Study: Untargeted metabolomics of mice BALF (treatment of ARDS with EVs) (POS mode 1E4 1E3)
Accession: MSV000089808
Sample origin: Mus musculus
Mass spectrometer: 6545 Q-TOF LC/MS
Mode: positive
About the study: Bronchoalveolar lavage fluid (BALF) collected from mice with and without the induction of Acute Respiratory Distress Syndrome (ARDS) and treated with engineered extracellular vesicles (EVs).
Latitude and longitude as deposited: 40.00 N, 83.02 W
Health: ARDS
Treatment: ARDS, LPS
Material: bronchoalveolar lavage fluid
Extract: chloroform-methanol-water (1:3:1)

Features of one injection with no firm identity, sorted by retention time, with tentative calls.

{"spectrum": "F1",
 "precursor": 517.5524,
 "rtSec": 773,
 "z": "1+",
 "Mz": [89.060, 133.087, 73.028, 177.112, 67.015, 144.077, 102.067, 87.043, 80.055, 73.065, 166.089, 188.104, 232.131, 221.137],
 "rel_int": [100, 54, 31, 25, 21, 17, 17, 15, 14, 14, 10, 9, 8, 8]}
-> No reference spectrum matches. Formula: undetermined.

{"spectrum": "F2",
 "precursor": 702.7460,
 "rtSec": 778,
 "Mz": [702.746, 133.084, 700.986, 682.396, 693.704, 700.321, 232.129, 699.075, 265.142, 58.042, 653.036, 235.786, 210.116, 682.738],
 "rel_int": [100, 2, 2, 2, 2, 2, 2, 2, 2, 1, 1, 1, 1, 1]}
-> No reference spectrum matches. Formula: undetermined. Precursor loses HF to 682.738.

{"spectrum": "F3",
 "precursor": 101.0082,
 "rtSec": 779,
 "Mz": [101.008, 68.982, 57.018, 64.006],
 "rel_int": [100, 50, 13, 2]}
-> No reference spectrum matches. Formula: undetermined. Precursor loses CH4O to 68.982, CO2 to 57.018.

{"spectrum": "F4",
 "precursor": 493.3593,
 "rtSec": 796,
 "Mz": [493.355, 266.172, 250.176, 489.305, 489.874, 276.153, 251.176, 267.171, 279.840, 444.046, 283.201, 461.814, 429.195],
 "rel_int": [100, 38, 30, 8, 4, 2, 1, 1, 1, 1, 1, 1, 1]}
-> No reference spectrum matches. Candidate ion formulas, none certain: C26H54O6P+ (60% of fragment height).

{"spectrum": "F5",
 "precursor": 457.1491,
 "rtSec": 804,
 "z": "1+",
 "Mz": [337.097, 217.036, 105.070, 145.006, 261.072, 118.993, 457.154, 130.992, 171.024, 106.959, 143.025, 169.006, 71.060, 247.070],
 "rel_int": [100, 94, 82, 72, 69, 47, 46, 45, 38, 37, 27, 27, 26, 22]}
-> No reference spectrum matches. Formula: undetermined.

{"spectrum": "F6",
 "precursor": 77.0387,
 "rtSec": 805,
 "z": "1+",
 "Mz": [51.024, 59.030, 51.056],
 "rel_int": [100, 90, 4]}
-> Composition C6H5+; not identified further. May be an in-source fragment.
Peak assignments: 51.024: C4H3+ (loss of C2H2)

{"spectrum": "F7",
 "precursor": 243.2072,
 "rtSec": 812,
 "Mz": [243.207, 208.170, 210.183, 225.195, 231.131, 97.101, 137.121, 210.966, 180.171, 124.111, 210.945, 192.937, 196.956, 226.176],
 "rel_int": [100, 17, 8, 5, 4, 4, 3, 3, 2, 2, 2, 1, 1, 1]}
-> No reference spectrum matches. Candidate ion formulas, none certain: C13H27N2O2+ (59% of fragment height). The first would be C13H26N2O2 as [M+H]+. Assuming C13H27N2O2+: peaks explained: 225.195 C13H25N2O+, 208.170 C13H22NO+, 124.111 C8H14N+, 97.101 C7H13+. Precursor loses H2O to 225.195, H2O + NH3 to 208.170.

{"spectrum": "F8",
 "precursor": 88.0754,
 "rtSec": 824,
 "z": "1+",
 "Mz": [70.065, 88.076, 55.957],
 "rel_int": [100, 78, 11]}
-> C4H10NO+; most likely C4H9NO as [M+H]+. No structure assigned.
Candidates for C4H9NO [M+H]+, with the chance of each: (1-methylaziridin-2-yl)methanol, CN1CC1CO, p=0.27 | 2-(1-Aziridinyl)ethanol, OCCN1CC1, p=0.13 | 2-(methylamino)prop-2-en-1-ol, C=C(CO)NC, p=0.07 | not listed, p=0.53
Peak assignments: 70.065: C4H8N+ (loss of H2O) | 88.076: C4H10NO+ precursor

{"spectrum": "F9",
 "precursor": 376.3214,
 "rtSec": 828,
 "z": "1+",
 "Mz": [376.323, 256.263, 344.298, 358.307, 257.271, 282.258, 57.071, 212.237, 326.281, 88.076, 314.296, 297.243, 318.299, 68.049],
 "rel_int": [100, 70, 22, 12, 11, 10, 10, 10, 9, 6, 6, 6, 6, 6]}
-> Ion formula probably C24H42NO2+.
Peak assignments: 57.071: C4H9+ | 68.049: C4H6N+ | 88.076: C4H10NO+ | 212.237: C14H30N+ (loss of C10H12O2) | 256.263: C16H34NO+ (loss of C8H8O) | 326.281: C23H36N+ (loss of CH6O2) | 358.307: C24H40NO+ (loss of H2O) | 376.323: C24H42NO2+ precursor

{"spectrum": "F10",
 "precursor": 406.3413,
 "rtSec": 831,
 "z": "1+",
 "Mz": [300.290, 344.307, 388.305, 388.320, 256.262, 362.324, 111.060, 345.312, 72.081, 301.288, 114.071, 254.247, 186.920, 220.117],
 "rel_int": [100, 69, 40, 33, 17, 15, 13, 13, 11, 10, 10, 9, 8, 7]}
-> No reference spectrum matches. Candidate ion formulas, none certain: C24H44N3O2+ (74% of fragment height).

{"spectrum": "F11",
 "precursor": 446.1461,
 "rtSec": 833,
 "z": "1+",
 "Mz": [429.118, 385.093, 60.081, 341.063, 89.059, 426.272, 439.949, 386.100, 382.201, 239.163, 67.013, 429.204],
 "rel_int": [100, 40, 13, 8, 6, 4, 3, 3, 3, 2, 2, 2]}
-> C22H24NO9+; most likely C22H20O9 as [M+NH4]+. No structure assigned. Likely class: Carboxylic acids and derivatives.
Candidates for C22H20O9 [M+NH4]+, with the chance of each: O=C1OCCOCCOC(=O)c2ccc(cc2)C(=O)OCCOC(=O)c2ccc1cc2, p=0.44 | O=C1OCCOCCOC(=O)c2cccc(c2)C(=O)OCCOC(=O)c2cccc1c2, p=0.25 | not listed, p=0.31
Peak assignments: 89.059: C4H9O2+ | 341.063: C18H13O7+ (loss of C4H11NO2) | 385.093: C20H17O8+ (loss of C2H7NO) | 429.118: C22H21O9+ (loss of NH3)

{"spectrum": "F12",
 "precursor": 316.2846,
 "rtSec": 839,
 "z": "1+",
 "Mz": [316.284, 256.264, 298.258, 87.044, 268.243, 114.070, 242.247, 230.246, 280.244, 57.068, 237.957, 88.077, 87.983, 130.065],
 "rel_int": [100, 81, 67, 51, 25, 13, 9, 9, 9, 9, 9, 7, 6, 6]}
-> Ion formula probably C18H38NO3+. This scan alone may not settle the call.
Peak assignments: 57.068: C4H9+ | 87.044: C4H7O2+ | 88.077: C4H10NO+ | 230.246: C14H32NO+ (loss of C4H6O2) | 242.247: C15H32NO+ (loss of C3H6O2) | 256.264: C16H34NO+ (loss of C2H4O2) | 316.284: C18H38NO3+ precursor

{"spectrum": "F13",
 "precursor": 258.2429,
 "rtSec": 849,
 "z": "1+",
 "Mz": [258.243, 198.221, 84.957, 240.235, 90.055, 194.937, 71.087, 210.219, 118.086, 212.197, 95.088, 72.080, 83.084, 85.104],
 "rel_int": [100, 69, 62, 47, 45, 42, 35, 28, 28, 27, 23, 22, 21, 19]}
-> Ion formula probably C15H32NO2+.

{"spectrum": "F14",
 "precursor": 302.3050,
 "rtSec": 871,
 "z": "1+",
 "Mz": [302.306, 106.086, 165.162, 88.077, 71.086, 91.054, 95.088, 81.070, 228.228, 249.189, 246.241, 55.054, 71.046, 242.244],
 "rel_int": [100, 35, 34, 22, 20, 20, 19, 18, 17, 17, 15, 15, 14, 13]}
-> Ion formula probably C18H40NO2+.

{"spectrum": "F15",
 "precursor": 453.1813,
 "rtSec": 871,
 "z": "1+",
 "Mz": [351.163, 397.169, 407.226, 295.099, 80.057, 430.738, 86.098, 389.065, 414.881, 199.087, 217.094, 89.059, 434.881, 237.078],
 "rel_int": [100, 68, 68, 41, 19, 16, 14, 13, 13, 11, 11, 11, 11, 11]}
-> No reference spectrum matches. Formula: undetermined.

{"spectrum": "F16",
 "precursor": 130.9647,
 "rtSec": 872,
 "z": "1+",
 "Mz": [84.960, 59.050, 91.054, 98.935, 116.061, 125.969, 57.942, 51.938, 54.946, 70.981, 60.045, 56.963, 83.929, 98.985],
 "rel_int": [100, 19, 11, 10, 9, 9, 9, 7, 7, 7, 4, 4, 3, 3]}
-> Likely inorganic or metal-containing ion.

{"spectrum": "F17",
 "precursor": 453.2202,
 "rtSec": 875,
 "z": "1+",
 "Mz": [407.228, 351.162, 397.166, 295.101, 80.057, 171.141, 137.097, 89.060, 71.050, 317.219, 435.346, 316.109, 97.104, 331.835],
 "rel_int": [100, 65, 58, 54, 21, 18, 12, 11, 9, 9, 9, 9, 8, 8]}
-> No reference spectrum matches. Formula: undetermined.

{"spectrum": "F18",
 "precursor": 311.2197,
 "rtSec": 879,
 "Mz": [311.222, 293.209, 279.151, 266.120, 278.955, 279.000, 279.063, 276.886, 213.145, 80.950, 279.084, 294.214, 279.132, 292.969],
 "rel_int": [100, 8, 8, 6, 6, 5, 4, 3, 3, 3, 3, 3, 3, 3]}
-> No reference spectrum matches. Formula: undetermined. Precursor loses H2O to 293.209.

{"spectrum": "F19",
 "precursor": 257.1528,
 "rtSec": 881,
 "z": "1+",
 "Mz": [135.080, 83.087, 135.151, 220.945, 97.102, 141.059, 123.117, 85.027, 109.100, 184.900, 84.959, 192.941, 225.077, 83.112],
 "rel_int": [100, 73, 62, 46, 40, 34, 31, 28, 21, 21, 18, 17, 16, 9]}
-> Tentatively Xylenol, Cc1cc(Cc2cc(C)c(O)c(C)c2)cc(C)c1O or a related isomer (C17H20O2, [M+H]+).
Candidates for C17H20O2 [M+H]+, with the chance of each: Xylenol, Cc1cc(Cc2cc(C)c(O)c(C)c2)cc(C)c1O, p=0.33 | not listed, p=0.67
Peak assignments: 83.087: C6H11+ (loss of C11H10O2) | 85.027: C4H5O2+ (loss of C13H16) | 97.102: C7H13+ (loss of C10H8O2) | 109.100: C8H13+ (loss of C9H8O2) | 123.117: C9H15+ (loss of C8H6O2) | 135.080: C9H11O+ (loss of C8H10O)

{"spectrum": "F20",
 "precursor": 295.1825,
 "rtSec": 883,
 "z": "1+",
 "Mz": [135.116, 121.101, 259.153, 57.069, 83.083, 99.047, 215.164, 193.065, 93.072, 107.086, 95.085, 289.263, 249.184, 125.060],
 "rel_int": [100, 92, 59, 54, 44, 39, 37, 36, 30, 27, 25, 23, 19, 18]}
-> Ion formula probably C19H23N2O+. This scan alone may not settle the call.
Peak assignments: 57.069: C4H9+ | 83.083: C6H11+ | 95.085: C7H11+ | 107.086: C8H11+ (loss of C11H12N2O) | 121.101: C9H13+ (loss of C10H10N2O) | 135.116: C10H15+ (loss of C9H8N2O) | 193.065: C14H9O+ (loss of C5H14N2)

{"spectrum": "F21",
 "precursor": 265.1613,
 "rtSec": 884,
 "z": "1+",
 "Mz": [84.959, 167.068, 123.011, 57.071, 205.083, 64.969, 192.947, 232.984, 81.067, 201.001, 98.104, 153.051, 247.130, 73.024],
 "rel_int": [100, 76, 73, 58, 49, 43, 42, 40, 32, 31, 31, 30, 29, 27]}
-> Ion formula probably C12H25O6+. This scan alone may not settle the call. Some main peaks are unassigned, so the spectrum may be mixed.

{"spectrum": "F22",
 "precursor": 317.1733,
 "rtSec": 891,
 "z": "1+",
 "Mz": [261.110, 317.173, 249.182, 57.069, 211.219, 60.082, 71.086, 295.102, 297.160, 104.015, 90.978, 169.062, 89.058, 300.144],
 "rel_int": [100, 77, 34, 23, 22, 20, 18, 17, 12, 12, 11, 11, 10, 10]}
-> Ion formula probably C19H25O4+. The call may need more than this one scan.
Peak assignments: 57.069: C4H9+ | 71.086: C5H11+ | 169.062: C12H9O+ (loss of C7H16O3) | 261.110: C15H17O4+ (loss of C4H8) | 317.173: C19H25O4+ precursor

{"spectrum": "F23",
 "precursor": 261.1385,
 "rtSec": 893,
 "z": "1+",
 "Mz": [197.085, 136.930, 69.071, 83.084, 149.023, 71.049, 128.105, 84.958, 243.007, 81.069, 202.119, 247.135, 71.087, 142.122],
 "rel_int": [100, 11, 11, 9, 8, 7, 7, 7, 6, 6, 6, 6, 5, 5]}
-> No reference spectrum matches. Formula: undetermined.

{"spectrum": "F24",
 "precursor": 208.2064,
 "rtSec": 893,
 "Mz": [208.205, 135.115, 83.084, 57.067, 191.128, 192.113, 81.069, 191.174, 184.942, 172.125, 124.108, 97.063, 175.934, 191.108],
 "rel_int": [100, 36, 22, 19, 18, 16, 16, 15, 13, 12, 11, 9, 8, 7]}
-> Ion formula probably C14H26N+.

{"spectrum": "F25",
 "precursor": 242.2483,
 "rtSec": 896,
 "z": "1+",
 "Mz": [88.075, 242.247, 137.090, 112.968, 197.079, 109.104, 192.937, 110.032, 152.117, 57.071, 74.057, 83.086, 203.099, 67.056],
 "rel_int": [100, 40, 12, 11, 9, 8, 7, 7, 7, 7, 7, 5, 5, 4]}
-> C15H32NO+; most likely C15H31NO as [M+H]+. No structure assigned. This scan alone may not settle the call.
Candidates for C15H31NO [M+H]+, with the chance of each: 4-undecylmorpholine, CCCCCCCCCCCN1CCOCC1, p=0.26 | octapinol, CCCC(CCC)CC1CCN(CCO)CC1, p=0.03 | not listed, p=0.71
Peak assignments: 57.071: C4H9+ (loss of C11H23NO) | 67.056: C5H7+ (loss of C10H25NO) | 83.086: C6H11+ (loss of C9H21NO) | 88.075: C4H10NO+ (loss of C11H22) | 242.247: C15H32NO+ precursor

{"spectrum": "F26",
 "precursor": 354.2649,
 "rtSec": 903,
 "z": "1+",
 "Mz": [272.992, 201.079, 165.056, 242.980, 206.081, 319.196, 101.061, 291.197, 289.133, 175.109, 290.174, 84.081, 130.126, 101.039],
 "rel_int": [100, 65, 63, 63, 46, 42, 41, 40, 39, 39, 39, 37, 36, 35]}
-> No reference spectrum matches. Formula: undetermined.

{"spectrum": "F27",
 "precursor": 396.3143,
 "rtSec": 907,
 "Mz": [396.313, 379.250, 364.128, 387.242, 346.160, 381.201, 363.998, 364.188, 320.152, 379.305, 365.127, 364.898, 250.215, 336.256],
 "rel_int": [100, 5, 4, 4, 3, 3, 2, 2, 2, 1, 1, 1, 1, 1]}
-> Ion formula probably C23H42NO4+. This scan alone may not settle the call.

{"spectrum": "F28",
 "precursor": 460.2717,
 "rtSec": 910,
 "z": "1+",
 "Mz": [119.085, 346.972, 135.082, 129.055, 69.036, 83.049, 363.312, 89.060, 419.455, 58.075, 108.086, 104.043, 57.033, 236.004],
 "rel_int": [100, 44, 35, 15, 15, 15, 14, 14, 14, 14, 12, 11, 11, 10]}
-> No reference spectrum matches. Formula: undetermined.

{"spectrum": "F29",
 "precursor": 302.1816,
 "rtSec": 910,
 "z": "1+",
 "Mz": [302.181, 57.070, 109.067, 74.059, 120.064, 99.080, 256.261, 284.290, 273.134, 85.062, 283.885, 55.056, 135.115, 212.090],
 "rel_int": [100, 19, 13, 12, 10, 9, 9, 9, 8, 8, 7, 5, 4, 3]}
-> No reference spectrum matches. Formula: undetermined.
